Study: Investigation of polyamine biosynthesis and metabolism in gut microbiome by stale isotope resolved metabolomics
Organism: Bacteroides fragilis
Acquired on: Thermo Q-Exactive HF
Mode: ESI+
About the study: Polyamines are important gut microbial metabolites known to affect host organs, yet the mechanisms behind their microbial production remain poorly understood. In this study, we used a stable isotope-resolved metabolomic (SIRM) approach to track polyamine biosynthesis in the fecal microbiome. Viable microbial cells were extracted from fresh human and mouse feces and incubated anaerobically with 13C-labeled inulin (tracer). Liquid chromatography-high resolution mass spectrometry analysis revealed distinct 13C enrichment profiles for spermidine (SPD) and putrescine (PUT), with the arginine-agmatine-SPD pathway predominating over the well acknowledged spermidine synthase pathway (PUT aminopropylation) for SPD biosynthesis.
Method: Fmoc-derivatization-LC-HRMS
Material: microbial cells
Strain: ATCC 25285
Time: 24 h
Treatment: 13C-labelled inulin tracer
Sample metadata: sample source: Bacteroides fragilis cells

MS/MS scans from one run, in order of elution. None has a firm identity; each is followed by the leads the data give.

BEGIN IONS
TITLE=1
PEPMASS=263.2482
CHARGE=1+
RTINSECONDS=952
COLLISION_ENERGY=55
68.0501 31
73.9981 30
81.0705 47 C6H9+
95.0861 28
107.0639 26
108.0687 170 C6H8N2+•
109.0764 999 C6H9N2+
121.0762 97 C7H9N2+
122.0839 69
123.0919 46 C7H11N2+
135.0918 80 C8H11N2+
137.1080 32
165.0703 139
219.1741 42
236.1278 30
241.8499 25
248.2255 59
263.2483 997 C17H31N2+ (precursor)
END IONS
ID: Ion formula probably C17H31N2+.

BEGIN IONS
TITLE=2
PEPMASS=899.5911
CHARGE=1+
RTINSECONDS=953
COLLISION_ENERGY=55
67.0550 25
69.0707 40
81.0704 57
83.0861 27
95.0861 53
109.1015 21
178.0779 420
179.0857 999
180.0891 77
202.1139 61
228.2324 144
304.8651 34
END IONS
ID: Fragments with one fitting formula: 95.0861 C7H11+, 81.0704 C6H9+.

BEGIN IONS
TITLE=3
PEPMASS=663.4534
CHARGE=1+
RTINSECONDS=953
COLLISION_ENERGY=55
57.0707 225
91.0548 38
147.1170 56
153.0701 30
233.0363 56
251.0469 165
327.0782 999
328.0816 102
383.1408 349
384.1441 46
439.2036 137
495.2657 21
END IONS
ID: C42H64O4P+; most likely C42H63O4P as [M+H]+. No structure assigned.

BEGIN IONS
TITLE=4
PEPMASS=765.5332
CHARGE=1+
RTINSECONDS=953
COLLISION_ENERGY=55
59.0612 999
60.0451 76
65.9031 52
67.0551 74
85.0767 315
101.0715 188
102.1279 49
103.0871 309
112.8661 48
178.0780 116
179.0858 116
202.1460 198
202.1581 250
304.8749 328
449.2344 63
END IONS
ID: Fragments with one fitting formula: 103.0871 C4H11N2O+, 101.0715 C4H9N2O+, 85.0767 C4H9N2+, 67.0551 C5H7+, 60.0451 C2H6NO+.

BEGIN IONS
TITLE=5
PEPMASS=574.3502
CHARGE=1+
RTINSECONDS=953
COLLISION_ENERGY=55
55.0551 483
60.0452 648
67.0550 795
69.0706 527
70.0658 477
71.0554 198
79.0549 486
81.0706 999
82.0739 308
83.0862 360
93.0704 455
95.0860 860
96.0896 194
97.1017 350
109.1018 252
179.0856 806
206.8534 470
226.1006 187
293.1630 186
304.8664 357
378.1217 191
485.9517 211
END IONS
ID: Fragments with one fitting formula: 109.1018 C8H13+, 97.1017 C7H13+, 95.0860 C7H11+, 93.0704 C7H9+, 83.0862 C6H11+, 81.0706 C6H9+, 79.0549 C6H7+, 70.0658 C4H8N+, 69.0706 C5H9+, 67.0550 C5H7+. Often a marker: 70.0658 (proline immonium); isomers are possible.

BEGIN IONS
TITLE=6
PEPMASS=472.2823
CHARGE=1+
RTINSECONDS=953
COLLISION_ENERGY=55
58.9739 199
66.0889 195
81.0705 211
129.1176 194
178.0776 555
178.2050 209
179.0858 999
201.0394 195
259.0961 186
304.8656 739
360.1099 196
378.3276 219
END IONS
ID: Ion formula C29H39NNaO3+; adduct and structure open. This ion alone may not settle the call.

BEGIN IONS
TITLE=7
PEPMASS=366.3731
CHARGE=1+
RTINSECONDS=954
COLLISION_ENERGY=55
55.0186 72 C3H3O+
55.0551 505 C4H7+
57.0707 623 C4H9+
67.0550 254 C5H7+
69.0706 999 C5H9+
71.0863 319 C5H11+
79.0548 173 C6H7+
81.0706 401 C6H9+
83.0862 595 C6H11+
86.0606 115 C4H8NO+
93.0705 306 C7H9+
95.0862 327 C7H11+
97.0654 226 C6H9O+
97.1017 359 C7H13+
100.0761 146 C5H10NO+
107.0859 139 C8H11+
109.1017 177 C8H13+
111.0808 122 C7H11O+
121.1015 147 C9H13+
135.1169 126 C10H15+
304.8580 83
304.8790 257
END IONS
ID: C24H48NO+; most likely C24H47NO as [M+H]+. No structure assigned. Likely class: Fatty Acyls.

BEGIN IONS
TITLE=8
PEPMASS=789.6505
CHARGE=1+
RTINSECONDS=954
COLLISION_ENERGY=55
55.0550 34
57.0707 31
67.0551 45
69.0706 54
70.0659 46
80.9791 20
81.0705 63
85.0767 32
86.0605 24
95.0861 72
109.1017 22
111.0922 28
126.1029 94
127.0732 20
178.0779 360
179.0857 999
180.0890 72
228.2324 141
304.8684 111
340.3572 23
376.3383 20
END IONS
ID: Fragments with one fitting formula: 126.1029 C6H12N3+, 95.0861 C7H11+, 81.0705 C6H9+, 69.0706 C5H9+.

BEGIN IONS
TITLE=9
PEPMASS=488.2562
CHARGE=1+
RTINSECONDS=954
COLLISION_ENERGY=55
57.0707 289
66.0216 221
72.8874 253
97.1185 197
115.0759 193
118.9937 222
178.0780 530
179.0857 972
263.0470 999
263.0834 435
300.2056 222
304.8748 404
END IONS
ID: Ion formula C29H39KNO3+; adduct and structure open. This ion alone may not settle the call.

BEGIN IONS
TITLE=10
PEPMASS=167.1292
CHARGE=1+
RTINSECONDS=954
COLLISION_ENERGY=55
56.0503 324 C3H6N+
68.0502 237 C4H6N+ loss of C4H9N3
70.0658 195 C4H8N+ loss of C4H7N3
82.0657 183 C5H8N+ loss of C3H7N3
83.0609 281 C4H7N2+ loss of C4H8N2
97.0765 195 C5H9N2+ loss of C3H6N2
98.0720 154 C4H8N3+ loss of C4H7N
109.0766 495 C6H9N2+ loss of C2H6N2
110.0843 213
112.0873 210 C5H10N3+ loss of C3H5N
116.9723 210
117.9600 747
118.9678 999
120.0811 245
122.0716 165 C6H8N3+ loss of C2H7N
124.0872 485 C6H10N3+ loss of C2H5N
125.0825 546 C5H9N4+ loss of C3H6
126.1028 173 C6H12N3+ loss of C2H3N
141.9836 214
149.0234 267
150.1030 353 C8H12N3+ loss of NH3
167.1292 553 C8H15N4+ (precursor)
END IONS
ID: Ion formula probably C8H15N4+.

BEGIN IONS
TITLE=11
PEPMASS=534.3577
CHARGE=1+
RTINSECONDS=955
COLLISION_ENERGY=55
55.0550 35
67.0550 59 C5H7+
68.0501 22
69.0707 30
81.0705 40 C6H9+
83.0862 25
84.9119 47
94.0657 25
95.0861 41 C7H11+
178.0779 469 C14H10+•
179.0858 999 C14H11+
180.0891 152
304.8668 50
END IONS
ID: Ion formula probably C34H48NO4+.

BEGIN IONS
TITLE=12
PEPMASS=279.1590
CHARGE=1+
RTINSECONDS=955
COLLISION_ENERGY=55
55.0551 37
57.0707 51 C4H9+
67.0551 105 C5H7+
68.9624 31
74.9473 41
74.9502 36
79.0550 37
81.0706 88 C6H9+
93.0704 34
95.0862 67 C7H11+
121.0287 85 C7H5O2+
149.0235 999 C8H5O3+
150.0269 64
157.1118 31
193.0900 35
201.9282 30
219.0576 57
END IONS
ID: C16H23O4+; most likely C16H22O4 as [M+H]+. No structure assigned. Likely class: Benzene and substituted derivatives.
Chance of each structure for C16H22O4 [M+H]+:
- 30% Dibutyl phthalate, CCCCOC(=O)c1ccccc1C(=O)OCCCC
- 8% Diisobutyl phthalate, CC(C)COC(=O)c1ccccc1C(=O)OCC(C)C
- 62% something else

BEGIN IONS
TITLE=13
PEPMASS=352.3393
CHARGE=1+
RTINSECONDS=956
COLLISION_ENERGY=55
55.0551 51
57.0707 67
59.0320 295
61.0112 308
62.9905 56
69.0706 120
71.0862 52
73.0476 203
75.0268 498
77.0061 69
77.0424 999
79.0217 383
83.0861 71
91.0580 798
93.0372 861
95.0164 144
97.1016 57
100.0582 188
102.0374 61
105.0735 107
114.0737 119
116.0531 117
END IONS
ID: Fragments with one fitting formula: 97.1016 C7H13+, 83.0861 C6H11+, 71.0862 C5H11+, 69.0706 C5H9+.

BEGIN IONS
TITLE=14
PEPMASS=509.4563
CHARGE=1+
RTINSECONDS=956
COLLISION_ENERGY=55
55.0551 165 C4H7+
57.0707 503 C4H9+
60.0453 83
62.9787 42
67.0549 331 C5H7+
69.0706 276 C5H9+
70.9064 50
71.0863 325 C5H11+
81.0706 426 C6H9+
83.0861 128 C6H11+
85.1018 175 C6H13+
92.1082 47
95.0860 429 C7H11+
109.1016 156 C8H13+
178.0780 535
179.0857 999
180.0891 76
218.8108 45
240.2685 50
304.8767 277
385.8209 46
505.7653 48
END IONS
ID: Ion formula probably C32H61O4+. This ion alone may not settle the call.

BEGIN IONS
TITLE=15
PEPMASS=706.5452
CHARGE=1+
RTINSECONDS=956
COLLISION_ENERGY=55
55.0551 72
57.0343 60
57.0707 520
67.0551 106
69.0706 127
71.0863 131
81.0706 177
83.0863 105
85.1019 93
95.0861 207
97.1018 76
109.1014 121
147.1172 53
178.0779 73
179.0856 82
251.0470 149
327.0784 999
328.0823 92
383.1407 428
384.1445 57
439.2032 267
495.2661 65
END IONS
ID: Fragments with one fitting formula: 147.1172 C11H15+, 109.1014 C8H13+, 97.1018 C7H13+, 95.0861 C7H11+, 85.1019 C6H13+, 83.0863 C6H11+, 81.0706 C6H9+, 71.0863 C5H11+, 69.0706 C5H9+, 67.0551 C5H7+, 57.0343 C3H5O+.
